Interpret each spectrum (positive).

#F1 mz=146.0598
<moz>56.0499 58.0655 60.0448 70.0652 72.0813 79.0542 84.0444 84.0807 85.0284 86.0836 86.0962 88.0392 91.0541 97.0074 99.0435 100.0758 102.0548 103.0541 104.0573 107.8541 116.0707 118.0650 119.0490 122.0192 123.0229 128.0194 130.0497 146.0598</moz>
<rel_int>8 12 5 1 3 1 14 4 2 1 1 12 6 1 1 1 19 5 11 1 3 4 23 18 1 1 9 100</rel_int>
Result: Tentative composition C9H8NO+. May be an in-source fragment. RT 0.5 min.

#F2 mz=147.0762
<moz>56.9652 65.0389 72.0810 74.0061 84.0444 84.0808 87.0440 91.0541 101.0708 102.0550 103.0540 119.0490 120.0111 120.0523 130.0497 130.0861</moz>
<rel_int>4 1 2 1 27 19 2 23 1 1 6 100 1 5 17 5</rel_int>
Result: Composition C5H11N2O3+; not identified further. Much of the strong signal is not assigned to this ion. RT 0.3 min.

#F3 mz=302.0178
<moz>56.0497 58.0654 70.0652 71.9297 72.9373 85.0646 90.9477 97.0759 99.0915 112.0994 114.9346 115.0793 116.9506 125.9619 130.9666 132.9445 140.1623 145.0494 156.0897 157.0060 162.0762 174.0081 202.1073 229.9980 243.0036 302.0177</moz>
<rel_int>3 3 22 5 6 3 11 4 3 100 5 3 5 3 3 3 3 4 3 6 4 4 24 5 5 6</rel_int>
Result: By mass alone: 70.0652 C4H8N+. Candidate ion formulas, none certain: C11H13ClN3OS2+ 0.12. RT 0.5 min.

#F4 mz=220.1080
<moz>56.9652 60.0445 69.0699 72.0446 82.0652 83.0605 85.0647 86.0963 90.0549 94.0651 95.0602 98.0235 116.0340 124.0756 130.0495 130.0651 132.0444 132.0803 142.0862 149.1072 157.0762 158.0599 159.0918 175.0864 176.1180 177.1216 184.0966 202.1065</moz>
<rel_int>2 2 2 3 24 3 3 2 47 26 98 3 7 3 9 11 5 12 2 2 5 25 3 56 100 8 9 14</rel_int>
<ion>"" "" "" "" "C5H8N+" "" "" "" "C3H8NO2+" "C6H8N+" "C5H7N2+" "" "" "" "" "C9H8N+ (C2H6N2O2 lost)" "C8H6NO+ (C3H8N2O lost)" "C9H10N+ (C2H4N2O2 lost)" "" "" "C10H9N2+ (CH5NO2 lost)" "C10H8NO+ (CH6N2O lost)" "" "C10H11N2O+ (CH3NO lost)" "C10H14N3+ (CO2 lost)" "" "" ""</ion>
Result: Likely formula C11H13N3O2 ([M+H]+, ion C11H14N3O2+). (p = 0.75). RT 0.6 min.

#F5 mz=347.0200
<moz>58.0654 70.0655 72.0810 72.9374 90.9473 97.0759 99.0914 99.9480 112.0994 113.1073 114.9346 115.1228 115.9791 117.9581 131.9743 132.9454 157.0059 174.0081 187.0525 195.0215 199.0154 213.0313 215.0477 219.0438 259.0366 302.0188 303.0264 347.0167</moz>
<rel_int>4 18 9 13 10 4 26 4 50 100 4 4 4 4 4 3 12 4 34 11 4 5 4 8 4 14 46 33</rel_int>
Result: Reads as iron adduct ion (FeC13H13N3O5+). (p = 0.75). RT 0.5 min.

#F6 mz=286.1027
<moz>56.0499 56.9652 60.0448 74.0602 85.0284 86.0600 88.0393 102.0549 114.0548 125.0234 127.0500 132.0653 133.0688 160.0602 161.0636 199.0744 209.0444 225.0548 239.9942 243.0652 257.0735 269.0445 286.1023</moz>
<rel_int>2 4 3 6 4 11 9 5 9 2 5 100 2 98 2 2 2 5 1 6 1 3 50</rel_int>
<ion>"" "" "" "C3H8NO+" "" "C4H8NO+" "C3H6NO2+" "C4H8NO2+" "C5H8NO2+" "" "C5H7N2O2+" "C5H10NO3+" "" "C6H10NO4+" "" "" "" "" "" "" "" "" "C11H16N3O6+ (precursor)"</ion>
Result: Tentative composition C11H16N3O6+. (p = 0.77). RT 0.4 min.
Structure candidates for C11H15N3O6 [M+H]+, most likely first: Cc1ncc(C(=O)O)n1CCN(CC(=O)O)CC(=O)O (in silico), p=0.07; Cc1cn(CCN(CC(=O)O)CC(=O)O)c(=O)[nH]c1=O (in silico), p=0.03; none of these, p=0.90

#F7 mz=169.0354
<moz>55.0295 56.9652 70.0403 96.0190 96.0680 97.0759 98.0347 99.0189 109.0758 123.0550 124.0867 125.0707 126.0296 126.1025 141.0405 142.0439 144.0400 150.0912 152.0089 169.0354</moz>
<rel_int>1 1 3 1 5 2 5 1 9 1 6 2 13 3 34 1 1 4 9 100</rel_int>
<ion>"" "" "" "" "" "" "C3H4N3O+ (C2HNO2 lost)" "" "" "" "" "" "C4H4N3O2+ (HNCO lost)" "" "C4H5N4O2+ (CO lost)" "" "" "" "" "C5H5N4O3+ (precursor)"</ion>
Result: Likely Uric acid, O=c1[nH]c(=O)c2[nH]c(O)nc2[nH]1 (C5H4N4O3, [M+H]+). (p = 0.87). RT 0.5 min.
Structure candidates for C5H4N4O3 [M+H]+, most likely first: Uric acid, O=c1[nH]c(=O)c2[nH]c(O)nc2[nH]1, p=0.87; 2,4-dihydro-1H-pyrazolo[4,3-d]pyrimidine-3,5,7-trione, O=c1[nH]c(=O)c2[nH][nH]c(=O)c2[nH]1, p=0.04; none of these, p=0.09

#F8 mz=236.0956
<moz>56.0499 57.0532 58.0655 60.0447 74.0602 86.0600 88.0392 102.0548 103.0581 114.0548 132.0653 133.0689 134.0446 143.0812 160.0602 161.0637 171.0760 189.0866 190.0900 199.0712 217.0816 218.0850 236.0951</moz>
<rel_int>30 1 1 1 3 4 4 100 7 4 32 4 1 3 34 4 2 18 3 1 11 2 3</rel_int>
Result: [M+H]+ of C8H14N2O6; best candidate, uncertain: Ethylenediaminetriacetic acid, O=C(O)CNCCN(CC(=O)O)CC(=O)O. What was isolated is the M+1 isotope of that ion. (p = 0.66). RT 0.5 min.

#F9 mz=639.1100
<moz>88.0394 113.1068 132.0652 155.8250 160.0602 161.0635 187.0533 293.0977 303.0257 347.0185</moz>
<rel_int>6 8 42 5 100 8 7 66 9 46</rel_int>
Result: By mass alone: 160.0602 C6H10NO4+, 132.0652 C5H10NO3+, 113.1068 C6H13N2+, 88.0394 C3H6NO2+. RT 0.5 min.

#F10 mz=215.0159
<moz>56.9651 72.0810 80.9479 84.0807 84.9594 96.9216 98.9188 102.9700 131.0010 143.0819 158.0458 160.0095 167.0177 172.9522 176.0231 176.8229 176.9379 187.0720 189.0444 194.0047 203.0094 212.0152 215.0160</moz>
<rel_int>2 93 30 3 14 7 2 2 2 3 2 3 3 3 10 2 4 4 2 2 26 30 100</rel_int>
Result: Tentative composition C6H8NaO7+. The call may need more than this one scan. Much of the strong signal is not assigned to this ion. RT 0.3 min.

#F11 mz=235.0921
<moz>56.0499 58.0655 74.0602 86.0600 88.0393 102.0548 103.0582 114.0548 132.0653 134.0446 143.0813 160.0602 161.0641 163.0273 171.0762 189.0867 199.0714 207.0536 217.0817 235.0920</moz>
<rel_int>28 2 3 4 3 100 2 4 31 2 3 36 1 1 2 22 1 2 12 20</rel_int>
<ion>"C3H6N+" "" "" "" "" "C4H8NO2+" "" "" "C5H10NO3+" "" "" "C6H10NO4+ (C2H5NO2 lost)" "" "" "" "C7H13N2O4+ (CH2O2 lost)" "" "" "C8H13N2O5+ (H2O lost)" "C8H15N2O6+ (precursor)"</ion>
Result: Likely Ethylenediaminetriacetic acid, O=C(O)CNCCN(CC(=O)O)CC(=O)O (C8H14N2O6, [M+H]+). (p = 0.71). RT 0.4 min.
Structure candidates for C8H14N2O6 [M+H]+, most likely first: Ethylenediaminetriacetic acid, O=C(O)CNCCN(CC(=O)O)CC(=O)O, p=0.71; none of these, p=0.29

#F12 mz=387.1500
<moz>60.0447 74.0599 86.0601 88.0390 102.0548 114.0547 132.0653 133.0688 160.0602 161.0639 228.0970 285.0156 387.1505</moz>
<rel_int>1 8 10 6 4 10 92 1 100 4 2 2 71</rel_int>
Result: By mass alone: 160.0602 C6H10NO4+, 132.0653 C5H10NO3+, 114.0547 C5H8NO2+, 88.0390 C3H6NO2+, 86.0601 C4H8NO+, 74.0599 C3H8NO+. Candidate ion formulas, none certain: C15H23N4O8+ 0.25. RT 0.4 min.

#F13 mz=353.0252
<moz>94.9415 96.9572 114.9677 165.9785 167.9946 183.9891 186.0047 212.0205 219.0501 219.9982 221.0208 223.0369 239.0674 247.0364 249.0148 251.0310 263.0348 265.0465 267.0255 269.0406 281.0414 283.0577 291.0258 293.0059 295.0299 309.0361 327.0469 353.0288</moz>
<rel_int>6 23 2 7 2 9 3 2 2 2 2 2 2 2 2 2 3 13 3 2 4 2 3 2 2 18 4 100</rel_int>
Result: Reads as calcium adduct ion (CaC10H14N2O8Na+). (p = 0.81). RT 0.4 min.

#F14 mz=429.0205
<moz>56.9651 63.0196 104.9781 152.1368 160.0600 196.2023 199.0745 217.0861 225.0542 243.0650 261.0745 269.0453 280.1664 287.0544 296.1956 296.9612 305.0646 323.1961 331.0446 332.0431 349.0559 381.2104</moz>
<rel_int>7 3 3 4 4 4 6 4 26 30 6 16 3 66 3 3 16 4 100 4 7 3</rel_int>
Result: Precursor loses H3PO4 to 331.0446. Candidate ion formulas, none certain: C16H14O12P+ 0.19. RT 0.5 min.

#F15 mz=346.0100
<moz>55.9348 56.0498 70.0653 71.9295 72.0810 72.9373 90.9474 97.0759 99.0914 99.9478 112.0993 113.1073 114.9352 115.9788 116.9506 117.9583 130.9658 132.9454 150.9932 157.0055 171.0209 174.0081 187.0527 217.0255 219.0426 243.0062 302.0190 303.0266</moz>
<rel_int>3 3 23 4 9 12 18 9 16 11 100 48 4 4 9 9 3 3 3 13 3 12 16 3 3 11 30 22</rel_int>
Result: Reads as iron adduct ion (FeC10H14N2O8+). (p = 0.61). RT 0.5 min.

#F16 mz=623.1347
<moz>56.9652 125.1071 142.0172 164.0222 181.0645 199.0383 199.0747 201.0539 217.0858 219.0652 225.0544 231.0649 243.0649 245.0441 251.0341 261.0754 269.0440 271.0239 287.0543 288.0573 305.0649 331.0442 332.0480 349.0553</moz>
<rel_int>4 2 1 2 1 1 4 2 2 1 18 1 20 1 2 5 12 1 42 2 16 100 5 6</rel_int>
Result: Candidate ion formulas, none certain: C26H27N2O16+ 0.40. RT 0.4 min.

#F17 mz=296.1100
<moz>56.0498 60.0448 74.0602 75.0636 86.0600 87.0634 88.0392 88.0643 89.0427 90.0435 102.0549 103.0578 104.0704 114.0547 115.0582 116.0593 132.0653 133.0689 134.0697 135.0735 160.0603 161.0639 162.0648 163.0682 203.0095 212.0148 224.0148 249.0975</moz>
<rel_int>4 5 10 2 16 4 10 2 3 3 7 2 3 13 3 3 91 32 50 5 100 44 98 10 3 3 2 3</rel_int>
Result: By mass alone: 160.0603 C6H10NO4+, 132.0653 C5H10NO3+, 114.0547 C5H8NO2+, 102.0549 C4H8NO2+, 88.0392 C3H6NO2+, 86.0600 C4H8NO+, 74.0602 C3H8NO+. Candidate ion formulas, none certain: C12H19NNaO6+ 0.08. RT 0.4 min.

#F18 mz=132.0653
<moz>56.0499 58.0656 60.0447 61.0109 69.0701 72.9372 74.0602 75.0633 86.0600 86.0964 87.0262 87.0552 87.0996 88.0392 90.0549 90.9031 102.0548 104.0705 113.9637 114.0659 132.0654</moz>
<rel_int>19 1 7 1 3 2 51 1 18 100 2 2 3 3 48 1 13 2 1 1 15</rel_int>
<ion>"C3H6N+ (C2H4O3 lost)" "" "C2H6NO+ (C3H4O2 lost)" "" "" "" "C3H8NO+ (C2H2O2 lost)" "" "C4H8NO+ (CH2O2 lost)" "" "" "" "" "" "C3H8NO2+ (C2H2O lost)" "" "C4H8NO2+ (CH2O lost)" "" "" "" "C5H10NO3+ (precursor)"</ion>
Result: Tentative composition C5H10NO3+. May be an in-source fragment. (p = 0.60). RT 0.4 min.

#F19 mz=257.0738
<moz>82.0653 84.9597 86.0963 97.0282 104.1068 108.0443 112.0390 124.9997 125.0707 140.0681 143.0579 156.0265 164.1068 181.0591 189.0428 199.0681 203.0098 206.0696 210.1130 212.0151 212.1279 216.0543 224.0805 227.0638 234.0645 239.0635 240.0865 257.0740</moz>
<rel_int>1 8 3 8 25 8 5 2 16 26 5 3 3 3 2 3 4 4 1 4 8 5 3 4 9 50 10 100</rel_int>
<ion>"" "" "C5H12N+" "C5H5O2+" "C5H14NO+" "C6H6NO+" "C5H6NO2+" "" "C6H9N2O+" "C5H11NNaO2+" "" "C4H7NNaO4+" "" "C6H10N2NaO3+ (C2H4O3 lost)" "" "C6H12N2NaO4+ (C2H2O2 lost)" "" "" "" "" "" "" "" "C7H12N2NaO5+ (CH2O lost)" "" "C8H12N2NaO5+ (H2O lost)" "" "C8H14N2NaO6+ (precursor)"</ion>
Result: Tentative composition C8H14N2NaO6+. (p = 0.53). RT 0.4 min.
Structure candidates for C8H14N2O6 [M+Na]+, most likely first: Ethylenediaminetriacetic acid, O=C(O)CNCCN(CC(=O)O)CC(=O)O, p=0.43; none of these, p=0.57

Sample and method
Organism or sample type: Homo sapiens
Acquired on: Q Exactive
Study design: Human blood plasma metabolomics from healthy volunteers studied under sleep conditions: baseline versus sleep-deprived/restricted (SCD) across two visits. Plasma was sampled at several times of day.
Method: C18 positive mode Q Exactive
Extract: methanol-water (4:1)
Material: blood plasma
Sampling clock time: 23:15
Clinical group: sleep deprivation
Time: Visit1
Project: ONR Primary - Human-Plasma
